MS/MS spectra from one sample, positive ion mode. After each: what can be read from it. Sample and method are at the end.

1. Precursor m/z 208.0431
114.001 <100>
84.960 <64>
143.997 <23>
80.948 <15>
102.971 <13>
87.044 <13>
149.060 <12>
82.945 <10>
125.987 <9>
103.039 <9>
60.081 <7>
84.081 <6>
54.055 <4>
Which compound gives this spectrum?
Formula: undetermined. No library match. It comes off at 41 s.

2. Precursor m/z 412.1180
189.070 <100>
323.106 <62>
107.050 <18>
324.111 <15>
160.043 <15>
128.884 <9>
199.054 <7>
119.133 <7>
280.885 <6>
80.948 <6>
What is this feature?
Ranked ion formulas (unconfirmed): C17H22N3O7S+, score 0.81. If right, neutral C17H21N3O7S, [M+H]+. Assuming C17H22N3O7S+: main product ions: 323.106 C15H19N2O4S+, 160.043 C6H10NO2S+, 107.050 C7H7O+. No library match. It comes off at 46 s.

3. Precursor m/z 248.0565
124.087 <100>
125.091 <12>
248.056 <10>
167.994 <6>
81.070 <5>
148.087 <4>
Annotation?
Formula: undetermined. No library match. It comes off at 495 s.

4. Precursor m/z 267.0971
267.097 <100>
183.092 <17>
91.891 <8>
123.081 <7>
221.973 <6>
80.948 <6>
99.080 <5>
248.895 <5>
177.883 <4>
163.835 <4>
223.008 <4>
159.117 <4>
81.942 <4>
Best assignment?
Low-mass fragments fit 123.081 C8H11O+, 99.080 C6H11O+. Formula: undetermined. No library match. It comes off at 221 s.

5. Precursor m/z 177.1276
119.049 <100> (C8H7O+ loss of C4H10)
117.070 <62> (C9H9+ loss of C3H8O)
91.054 <57> (C7H7+ loss of C5H10O)
58.066 <52>
159.117 <37> (C12H15+ loss of H2O)
177.128 <35> (precursor)
73.029 <30>
105.070 <14> (C8H9+ loss of C4H8O)
162.897 <12>
59.069 <11>
128.951 <11>
119.086 <11> (C9H11+ loss of C3H6O)
63.904 <9>
What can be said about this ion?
C12H17O+; most likely C12H16O as [M+H]+. No structure assigned. It comes off at 210 s.

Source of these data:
Organism or sample type: Homo sapiens
Mass spectrometer: Q Exactive
Study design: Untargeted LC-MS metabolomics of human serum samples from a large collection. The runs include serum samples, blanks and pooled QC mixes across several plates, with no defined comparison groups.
Material: serum
Dataset: U19 T1000 Serum Untargeted Metabolomics
Repository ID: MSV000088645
